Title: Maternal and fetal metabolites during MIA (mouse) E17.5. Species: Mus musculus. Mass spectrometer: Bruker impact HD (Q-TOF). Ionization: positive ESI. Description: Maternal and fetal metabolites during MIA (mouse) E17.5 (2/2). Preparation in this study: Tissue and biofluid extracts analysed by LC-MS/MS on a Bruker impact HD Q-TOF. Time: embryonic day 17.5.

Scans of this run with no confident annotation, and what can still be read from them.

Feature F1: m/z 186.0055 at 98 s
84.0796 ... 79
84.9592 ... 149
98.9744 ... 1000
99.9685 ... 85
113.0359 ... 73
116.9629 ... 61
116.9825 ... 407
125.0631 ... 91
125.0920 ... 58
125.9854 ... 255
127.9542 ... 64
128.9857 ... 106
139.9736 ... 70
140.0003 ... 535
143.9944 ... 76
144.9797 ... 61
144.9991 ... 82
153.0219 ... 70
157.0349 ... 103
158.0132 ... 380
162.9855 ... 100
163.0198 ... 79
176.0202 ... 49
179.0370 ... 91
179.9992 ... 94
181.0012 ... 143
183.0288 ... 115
Likely calcium adduct ion: CaC6H7N2ONa+. Estimated probability 0.91.

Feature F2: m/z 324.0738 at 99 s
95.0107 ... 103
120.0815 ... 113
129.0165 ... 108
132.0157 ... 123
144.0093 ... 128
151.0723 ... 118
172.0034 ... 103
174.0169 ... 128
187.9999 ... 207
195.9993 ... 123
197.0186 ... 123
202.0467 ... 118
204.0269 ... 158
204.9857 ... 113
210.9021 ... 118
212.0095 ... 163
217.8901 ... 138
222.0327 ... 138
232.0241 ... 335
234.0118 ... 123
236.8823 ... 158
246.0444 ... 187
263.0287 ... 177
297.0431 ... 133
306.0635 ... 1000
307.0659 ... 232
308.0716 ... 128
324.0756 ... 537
Precursor loses C6H12O6 to 144.0093. Formula: undetermined. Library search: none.

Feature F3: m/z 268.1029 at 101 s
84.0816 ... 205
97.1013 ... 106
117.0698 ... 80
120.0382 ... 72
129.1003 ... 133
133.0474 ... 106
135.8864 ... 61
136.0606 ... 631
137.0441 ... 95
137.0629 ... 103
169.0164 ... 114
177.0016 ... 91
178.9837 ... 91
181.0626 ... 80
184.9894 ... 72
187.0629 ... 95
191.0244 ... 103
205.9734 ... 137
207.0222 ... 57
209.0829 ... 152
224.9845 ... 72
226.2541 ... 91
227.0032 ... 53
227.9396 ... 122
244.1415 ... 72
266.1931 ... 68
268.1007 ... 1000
Ion formula probably C10H14N5O4+.

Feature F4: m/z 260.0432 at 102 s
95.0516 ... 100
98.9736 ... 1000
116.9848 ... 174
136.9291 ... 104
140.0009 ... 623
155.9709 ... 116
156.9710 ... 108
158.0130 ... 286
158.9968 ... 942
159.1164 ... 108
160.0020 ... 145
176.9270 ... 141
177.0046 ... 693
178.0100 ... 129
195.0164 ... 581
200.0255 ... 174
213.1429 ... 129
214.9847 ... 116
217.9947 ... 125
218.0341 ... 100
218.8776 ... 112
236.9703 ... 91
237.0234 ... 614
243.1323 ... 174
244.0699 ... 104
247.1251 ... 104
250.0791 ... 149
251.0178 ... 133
Likely calcium adduct ion: CaC8H14NO6+. Estimated probability 0.95.

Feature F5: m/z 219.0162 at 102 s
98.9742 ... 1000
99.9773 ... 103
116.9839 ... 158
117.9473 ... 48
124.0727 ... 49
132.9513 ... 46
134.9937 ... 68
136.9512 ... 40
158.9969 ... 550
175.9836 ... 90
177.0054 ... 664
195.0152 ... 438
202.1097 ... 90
Reads as metal adduct ion. Estimated probability 0.79.

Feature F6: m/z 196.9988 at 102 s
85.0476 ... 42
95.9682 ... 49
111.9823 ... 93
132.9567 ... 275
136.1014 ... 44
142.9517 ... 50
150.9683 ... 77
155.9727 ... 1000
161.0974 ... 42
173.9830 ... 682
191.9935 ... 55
Reads as inorganic or metal-containing ion. Estimated probability 0.80.

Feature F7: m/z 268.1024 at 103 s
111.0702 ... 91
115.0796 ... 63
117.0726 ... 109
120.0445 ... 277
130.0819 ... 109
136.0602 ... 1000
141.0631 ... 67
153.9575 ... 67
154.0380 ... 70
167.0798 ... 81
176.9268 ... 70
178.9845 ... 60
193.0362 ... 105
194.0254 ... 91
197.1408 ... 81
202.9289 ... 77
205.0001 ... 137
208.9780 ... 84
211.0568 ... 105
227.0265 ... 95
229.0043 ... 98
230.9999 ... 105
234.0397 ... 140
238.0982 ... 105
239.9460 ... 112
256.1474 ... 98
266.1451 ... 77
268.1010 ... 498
Ion formula probably C10H14N5O4+.

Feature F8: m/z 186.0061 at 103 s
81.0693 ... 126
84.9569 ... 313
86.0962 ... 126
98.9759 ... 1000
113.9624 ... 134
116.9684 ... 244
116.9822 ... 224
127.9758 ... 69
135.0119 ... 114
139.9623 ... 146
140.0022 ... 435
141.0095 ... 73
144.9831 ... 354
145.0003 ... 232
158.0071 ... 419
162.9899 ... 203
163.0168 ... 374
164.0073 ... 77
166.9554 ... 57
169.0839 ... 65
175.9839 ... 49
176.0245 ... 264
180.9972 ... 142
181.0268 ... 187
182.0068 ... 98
Likely calcium adduct ion: CaC6H7N2ONa+. Estimated probability 0.91.

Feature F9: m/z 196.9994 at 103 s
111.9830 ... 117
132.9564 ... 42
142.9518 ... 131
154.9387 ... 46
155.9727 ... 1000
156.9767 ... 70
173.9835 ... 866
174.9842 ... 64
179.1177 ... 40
Reads as inorganic or metal-containing ion. Estimated probability 0.80.

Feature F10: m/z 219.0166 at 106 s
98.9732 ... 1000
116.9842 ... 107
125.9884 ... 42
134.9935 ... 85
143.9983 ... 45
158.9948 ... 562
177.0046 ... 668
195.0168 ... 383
Reads as metal adduct ion. Estimated probability 0.79.

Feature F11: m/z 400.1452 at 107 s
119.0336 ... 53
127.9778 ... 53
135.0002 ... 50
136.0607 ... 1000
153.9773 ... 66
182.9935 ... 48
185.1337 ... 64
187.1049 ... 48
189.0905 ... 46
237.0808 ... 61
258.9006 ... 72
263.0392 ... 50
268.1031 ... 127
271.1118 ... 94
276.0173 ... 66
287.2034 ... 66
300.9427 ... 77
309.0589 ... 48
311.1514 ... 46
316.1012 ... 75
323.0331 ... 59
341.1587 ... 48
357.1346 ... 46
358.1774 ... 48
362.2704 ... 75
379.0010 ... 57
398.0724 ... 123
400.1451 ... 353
C15H22N5O8+; most likely C15H21N5O8 as [M+H]+. No structure assigned. A better scan would help confirm this. Estimated probability 0.77.
Fragment ions: 400.1451: C15H22N5O8+ precursor | 357.1346: C14H21N4O7+ (loss of HNCO) | 276.0173: C6H6N5O8+ | 237.0808: C6H13N4O6+ | 189.0905: C12H13O2+ | 136.0607: C5H6N5+
Structure candidates for C15H21N5O8 [M+H]+, most likely first: Nc1ncnc2c1ncn2C1OC(CO)C(O)C1OC1OC(CO)C(O)C1O 0.16 | Nc1ncnc2c1ncn2C1OC(COC2OC(CO)C(O)C2O)C(O)C1O 0.14 | Nc1ncnc2c1ncn2C1OC(CO)C(OC2OC(CO)C(O)C2O)C1O 0.06 | Nc1ncnc2c1ncn2C1OC(COC2OCC(O)C(O)C2O)C(O)C1O 0.05 | Nc1ncnc2c1ncn2C1OC(C(O)C2OC(CO)C(O)C2O)C(O)C1O 0.04 | other 0.55

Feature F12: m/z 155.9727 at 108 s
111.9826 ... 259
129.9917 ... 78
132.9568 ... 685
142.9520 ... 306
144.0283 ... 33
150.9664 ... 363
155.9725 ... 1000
Reads as inorganic or metal-containing ion. Estimated probability 0.80.

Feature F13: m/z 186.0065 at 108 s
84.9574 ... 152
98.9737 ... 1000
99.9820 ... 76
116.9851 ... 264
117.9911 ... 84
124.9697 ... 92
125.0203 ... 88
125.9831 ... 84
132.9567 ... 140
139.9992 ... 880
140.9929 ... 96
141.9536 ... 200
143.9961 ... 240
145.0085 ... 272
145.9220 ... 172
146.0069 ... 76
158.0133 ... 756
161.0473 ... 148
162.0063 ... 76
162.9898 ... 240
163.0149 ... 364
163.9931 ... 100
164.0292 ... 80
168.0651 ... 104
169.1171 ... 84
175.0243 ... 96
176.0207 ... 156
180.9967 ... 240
Likely calcium adduct ion: CaC6H7N2ONa+. Estimated probability 0.91.

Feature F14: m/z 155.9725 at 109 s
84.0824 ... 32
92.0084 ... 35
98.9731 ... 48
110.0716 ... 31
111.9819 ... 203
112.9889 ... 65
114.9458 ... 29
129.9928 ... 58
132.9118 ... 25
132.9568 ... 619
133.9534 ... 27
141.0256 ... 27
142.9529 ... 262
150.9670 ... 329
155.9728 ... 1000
Reads as inorganic or metal-containing ion. Estimated probability 0.80.

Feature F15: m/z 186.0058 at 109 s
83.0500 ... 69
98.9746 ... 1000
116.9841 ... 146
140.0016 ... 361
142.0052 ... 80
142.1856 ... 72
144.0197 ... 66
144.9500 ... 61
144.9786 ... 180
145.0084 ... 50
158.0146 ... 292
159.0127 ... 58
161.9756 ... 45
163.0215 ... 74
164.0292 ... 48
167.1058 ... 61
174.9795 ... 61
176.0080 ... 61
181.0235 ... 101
Likely calcium adduct ion: CaC6H7N2ONa+. Estimated probability 0.91.

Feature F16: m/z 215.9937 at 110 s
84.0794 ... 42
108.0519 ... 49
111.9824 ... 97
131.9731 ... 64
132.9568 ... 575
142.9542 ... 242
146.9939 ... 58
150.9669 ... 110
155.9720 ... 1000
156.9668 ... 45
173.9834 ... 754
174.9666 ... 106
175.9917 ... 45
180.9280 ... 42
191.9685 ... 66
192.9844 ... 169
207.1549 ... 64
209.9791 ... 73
Reads as inorganic or metal-containing ion. Estimated probability 0.80.

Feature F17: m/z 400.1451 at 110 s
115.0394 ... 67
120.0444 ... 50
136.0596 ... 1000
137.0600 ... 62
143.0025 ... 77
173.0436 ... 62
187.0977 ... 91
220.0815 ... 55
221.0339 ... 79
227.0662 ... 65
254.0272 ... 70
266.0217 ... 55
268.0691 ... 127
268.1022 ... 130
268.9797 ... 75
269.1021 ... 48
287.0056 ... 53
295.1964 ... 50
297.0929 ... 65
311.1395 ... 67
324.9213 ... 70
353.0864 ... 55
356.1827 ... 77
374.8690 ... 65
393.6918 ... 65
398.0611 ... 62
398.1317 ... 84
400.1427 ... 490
C15H22N5O8+; most likely C15H21N5O8 as [M+H]+. No structure assigned. Likely class: Purine nucleosides. Estimated probability 0.83.
Fragment ions: 400.1427: C15H22N5O8+ precursor | 269.1021: C14H13N4O2+ | 268.1022: C10H14N5O4+ | 268.0691: C14H10N3O3+ | 254.0272: C10H8NO7+ | 220.0815: C9H10N5O2+ | 120.0444: C7H6NO+
Structure candidates for C15H21N5O8 [M+H]+, most likely first: Nc1ncnc2c1ncn2C1OC(CO)C(O)C1OC1OC(CO)C(O)C1O 0.19 | Nc1ncnc2c1ncn2C1OC(COC2OC(CO)C(O)C2O)C(O)C1O 0.17 | Nc1ncnc2c1ncn2C1OC(CO)C(OC2OC(CO)C(O)C2O)C1O 0.07 | Nc1ncnc2c1ncn2C1OC(COC2OCC(O)C(O)C2O)C(O)C1O 0.07 | Nc1ncnc2c1ncn2C1OC(C(O)C2OC(CO)C(O)C2O)C(O)C1O 0.04 | other 0.46

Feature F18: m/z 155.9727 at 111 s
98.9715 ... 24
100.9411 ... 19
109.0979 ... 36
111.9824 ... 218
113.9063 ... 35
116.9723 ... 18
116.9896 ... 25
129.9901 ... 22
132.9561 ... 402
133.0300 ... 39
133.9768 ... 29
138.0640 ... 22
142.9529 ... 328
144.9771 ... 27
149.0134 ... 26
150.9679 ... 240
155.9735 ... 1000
Reads as inorganic or metal-containing ion. Estimated probability 0.80.

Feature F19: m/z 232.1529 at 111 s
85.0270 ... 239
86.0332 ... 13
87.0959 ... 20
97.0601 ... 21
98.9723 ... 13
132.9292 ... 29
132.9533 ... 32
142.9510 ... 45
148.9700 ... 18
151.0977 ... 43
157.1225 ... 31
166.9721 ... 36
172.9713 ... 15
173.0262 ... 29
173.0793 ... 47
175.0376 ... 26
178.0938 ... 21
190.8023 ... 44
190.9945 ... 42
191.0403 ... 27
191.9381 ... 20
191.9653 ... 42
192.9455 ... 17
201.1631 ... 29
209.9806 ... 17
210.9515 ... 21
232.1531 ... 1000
Ion formula C11H22NO4+; adduct and structure open.
